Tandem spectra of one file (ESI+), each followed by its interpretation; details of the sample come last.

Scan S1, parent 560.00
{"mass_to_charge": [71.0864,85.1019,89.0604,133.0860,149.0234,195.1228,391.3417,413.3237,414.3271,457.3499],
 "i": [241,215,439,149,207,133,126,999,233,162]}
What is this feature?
Low-mass fragments fit 133.0860 C6H13O3+, 89.0604 C4H9O2+, 85.1019 C6H13+. No confident formula. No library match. Elutes at 2652 s.

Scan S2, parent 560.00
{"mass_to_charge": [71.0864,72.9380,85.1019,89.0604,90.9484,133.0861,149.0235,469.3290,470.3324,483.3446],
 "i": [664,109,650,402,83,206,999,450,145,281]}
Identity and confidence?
Low-mass fragments fit 133.0861 C6H13O3+, 89.0604 C4H9O2+, 85.1019 C6H13+. No confident formula. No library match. Elutes at 2692 s.

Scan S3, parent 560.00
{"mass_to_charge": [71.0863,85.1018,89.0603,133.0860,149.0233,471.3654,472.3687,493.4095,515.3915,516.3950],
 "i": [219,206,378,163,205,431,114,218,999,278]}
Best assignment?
Low-mass fragments fit 89.0603 C4H9O2+, 85.1018 C6H13+, 71.0863 C5H11+. No confident formula. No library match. Elutes at 2772 s.

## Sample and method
Instrument: Q Exactive
Sample: run type: blank
Data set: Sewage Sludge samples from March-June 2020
